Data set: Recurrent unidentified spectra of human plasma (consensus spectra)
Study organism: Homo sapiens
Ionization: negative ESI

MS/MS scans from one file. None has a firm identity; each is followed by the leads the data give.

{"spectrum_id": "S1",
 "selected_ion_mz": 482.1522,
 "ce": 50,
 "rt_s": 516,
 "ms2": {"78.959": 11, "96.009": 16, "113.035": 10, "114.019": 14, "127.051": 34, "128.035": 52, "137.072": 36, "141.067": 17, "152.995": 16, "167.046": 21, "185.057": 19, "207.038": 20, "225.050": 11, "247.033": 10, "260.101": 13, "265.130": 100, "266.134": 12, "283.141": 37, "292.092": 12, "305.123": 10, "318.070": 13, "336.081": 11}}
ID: Fragments with one fitting formula: 141.067 C6H9N2O2-, 137.072 C7H9N2O-, 128.035 C5H6NO3-, 127.051 C5H7N2O2-, 114.019 C4H4NO3-, 113.035 C4H5N2O2-, 96.009 C4H2NO2-.

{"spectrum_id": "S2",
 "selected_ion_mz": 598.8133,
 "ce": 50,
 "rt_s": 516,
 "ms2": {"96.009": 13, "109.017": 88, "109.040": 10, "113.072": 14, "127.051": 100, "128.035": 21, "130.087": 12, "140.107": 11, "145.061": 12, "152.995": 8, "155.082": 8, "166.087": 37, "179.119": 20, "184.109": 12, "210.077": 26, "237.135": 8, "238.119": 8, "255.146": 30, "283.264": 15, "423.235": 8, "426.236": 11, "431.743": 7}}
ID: Fragments with one fitting formula: 145.061 C5H9N2O3-, 128.035 C5H6NO3-, 127.051 C5H7N2O2-, 113.072 C5H9N2O-, 109.040 C5H5N2O-, 96.009 C4H2NO2-.

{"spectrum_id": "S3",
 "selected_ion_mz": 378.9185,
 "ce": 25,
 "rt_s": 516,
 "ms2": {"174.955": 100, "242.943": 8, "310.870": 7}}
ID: Likely inorganic or metal-containing ion. (p = 0.80)

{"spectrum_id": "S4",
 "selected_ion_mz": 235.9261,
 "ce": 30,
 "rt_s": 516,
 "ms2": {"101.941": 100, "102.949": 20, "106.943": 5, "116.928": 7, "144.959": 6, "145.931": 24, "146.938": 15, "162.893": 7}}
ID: Likely inorganic or metal-containing ion. (p = 0.80)

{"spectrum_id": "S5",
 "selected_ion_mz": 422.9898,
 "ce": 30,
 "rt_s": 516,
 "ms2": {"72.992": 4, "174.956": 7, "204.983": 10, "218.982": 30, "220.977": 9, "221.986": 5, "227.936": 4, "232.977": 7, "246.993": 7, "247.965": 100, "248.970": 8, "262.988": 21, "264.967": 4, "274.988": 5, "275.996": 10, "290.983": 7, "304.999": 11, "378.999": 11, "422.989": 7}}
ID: Likely inorganic or metal-containing ion. (p = 0.65)

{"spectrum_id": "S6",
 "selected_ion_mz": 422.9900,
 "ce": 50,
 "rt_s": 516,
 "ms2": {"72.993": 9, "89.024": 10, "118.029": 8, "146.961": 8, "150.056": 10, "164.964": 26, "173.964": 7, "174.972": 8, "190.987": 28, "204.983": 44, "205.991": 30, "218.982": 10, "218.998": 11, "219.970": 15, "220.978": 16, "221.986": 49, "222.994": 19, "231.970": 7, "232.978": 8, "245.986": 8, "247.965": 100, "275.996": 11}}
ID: Likely inorganic or metal-containing ion. (p = 0.65)

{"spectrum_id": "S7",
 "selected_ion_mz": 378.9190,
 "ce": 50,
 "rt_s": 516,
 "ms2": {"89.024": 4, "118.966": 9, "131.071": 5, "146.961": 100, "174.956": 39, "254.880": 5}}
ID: Likely inorganic or metal-containing ion. (p = 0.80)

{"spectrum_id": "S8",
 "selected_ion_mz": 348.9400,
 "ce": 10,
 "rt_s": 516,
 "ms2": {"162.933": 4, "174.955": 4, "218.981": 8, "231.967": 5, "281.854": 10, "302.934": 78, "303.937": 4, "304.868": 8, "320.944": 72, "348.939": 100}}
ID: Likely inorganic or metal-containing ion. (p = 0.80)

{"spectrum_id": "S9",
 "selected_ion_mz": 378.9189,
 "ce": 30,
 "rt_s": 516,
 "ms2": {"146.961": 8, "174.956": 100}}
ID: Likely inorganic or metal-containing ion. (p = 0.80)

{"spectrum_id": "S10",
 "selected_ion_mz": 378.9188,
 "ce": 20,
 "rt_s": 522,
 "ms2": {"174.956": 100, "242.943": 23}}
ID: Likely inorganic or metal-containing ion. (p = 0.80)

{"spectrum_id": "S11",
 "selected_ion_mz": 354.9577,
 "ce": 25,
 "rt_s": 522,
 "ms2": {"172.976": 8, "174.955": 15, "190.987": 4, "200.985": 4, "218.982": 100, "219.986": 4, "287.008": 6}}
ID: Likely inorganic or metal-containing ion. (p = 0.80)

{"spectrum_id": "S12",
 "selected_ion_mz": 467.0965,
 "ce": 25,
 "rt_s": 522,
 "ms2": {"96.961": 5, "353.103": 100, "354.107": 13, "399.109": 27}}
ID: Ion formula probably C22H20NaO10-. This ion alone may not settle the call. (p = 0.74).
Fragment ions: 353.103 C20H17O6- (loss of C2H3NaO4) | 399.109 C21H19O8- (loss of CHNaO2)

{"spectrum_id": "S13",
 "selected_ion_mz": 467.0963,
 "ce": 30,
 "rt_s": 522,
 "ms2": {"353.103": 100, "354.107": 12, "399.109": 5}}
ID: Ion formula probably C22H20NaO10-. This ion alone may not settle the call. (p = 0.82).
Fragment ions: 353.103 C20H17O6- (loss of C2H3NaO4) | 399.109 C21H19O8- (loss of CHNaO2)

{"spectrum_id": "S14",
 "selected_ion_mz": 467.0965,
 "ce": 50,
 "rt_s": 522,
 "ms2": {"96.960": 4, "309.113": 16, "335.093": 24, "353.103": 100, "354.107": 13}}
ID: Ion formula probably C22H20NaO10-. This ion alone may not settle the call. (p = 0.88).
Fragment ions: 309.113 C19H17O4- (loss of C3H3NaO6) | 335.093 C20H15O5- (loss of C2H5NaO5) | 353.103 C20H17O6- (loss of C2H3NaO4)

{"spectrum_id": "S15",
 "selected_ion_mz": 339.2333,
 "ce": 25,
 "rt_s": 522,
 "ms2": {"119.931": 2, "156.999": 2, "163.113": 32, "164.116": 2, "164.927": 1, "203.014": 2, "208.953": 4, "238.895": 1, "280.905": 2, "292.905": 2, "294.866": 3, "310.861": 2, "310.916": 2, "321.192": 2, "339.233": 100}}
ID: [M-H]- of C23H32O2; best candidate, uncertain: 2,2`-Methylenebis(6-tert-butyl-p-cresol), Cc1cc(Cc2cc(C)cc(C(C)(C)C)c2O)c(O)c(C(C)(C)C)c1. (p = 0.58).
Fragment ions: 163.113 C11H15O- (loss of C12H16O) | 339.233 precursor
Ranked candidates for C23H32O2 [M-H]-: 2,2`-Methylenebis(6-tert-butyl-p-cresol), Cc1cc(Cc2cc(C)cc(C(C)(C)C)c2O)c(O)c(C(C)(C)C)c1, p=58% | Cc1cc(O)c(C(C)(C)C)cc1Cc1cc(C(C)(C)C)c(O)cc1C, p=6% | CCC(C)(C)c1ccc(O)c(Cc2cc(C(C)(C)CC)ccc2O)c1, p=5% | Cc1cc(C(C)(C)C)cc(Cc2cc(C(C)(C)C)cc(C)c2O)c1O, p=5% | Cc1cc(C(C)(C)C)cc(O)c1Cc1c(C)cc(C(C)(C)C)cc1O, p=4% | other, p=22%

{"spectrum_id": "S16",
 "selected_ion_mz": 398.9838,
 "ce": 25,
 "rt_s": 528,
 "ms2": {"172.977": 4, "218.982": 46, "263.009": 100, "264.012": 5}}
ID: Candidate ion formulas, none certain: C9H12N4O8PS2- 0.52. If right, neutral C9H13N4O8PS2, [M-H]-.

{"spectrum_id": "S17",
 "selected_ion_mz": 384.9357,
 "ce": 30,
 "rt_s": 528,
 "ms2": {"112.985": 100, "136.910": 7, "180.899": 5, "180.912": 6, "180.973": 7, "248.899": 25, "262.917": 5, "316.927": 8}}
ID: Likely inorganic or metal-containing ion. (p = 0.80)

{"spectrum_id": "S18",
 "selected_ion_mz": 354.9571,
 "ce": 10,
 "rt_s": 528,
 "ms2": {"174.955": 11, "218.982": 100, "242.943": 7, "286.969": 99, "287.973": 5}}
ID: Likely inorganic or metal-containing ion. (p = 0.80)

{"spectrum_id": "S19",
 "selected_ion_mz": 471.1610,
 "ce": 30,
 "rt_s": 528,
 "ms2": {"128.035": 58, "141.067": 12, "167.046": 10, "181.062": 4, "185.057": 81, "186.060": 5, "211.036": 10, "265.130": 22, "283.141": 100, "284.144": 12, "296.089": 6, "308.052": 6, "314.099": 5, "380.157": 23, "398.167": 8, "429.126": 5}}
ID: Fragments with one fitting formula: 141.067 C6H9N2O2-, 128.035 C5H6NO3-.

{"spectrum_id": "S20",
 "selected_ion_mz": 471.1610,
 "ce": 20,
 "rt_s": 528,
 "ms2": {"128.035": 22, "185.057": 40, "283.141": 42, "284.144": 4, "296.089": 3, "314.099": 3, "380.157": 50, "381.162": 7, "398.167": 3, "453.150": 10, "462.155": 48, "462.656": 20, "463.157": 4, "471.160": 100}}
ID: Mass differences fit H2O to 453.150. Fragments with one fitting formula: 128.035 C5H6NO3-.

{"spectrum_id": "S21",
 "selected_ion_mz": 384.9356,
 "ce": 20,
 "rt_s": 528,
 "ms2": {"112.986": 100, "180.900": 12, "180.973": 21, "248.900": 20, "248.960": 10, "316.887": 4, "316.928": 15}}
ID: Likely inorganic or metal-containing ion. (p = 0.80)

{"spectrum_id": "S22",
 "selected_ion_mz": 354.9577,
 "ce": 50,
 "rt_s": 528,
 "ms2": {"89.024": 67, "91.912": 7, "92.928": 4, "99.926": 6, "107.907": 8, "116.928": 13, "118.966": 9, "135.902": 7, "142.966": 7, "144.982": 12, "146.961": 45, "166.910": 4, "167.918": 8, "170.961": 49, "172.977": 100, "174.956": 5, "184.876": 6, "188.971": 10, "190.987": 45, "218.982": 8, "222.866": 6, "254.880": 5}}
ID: Likely inorganic or metal-containing ion. (p = 0.80)
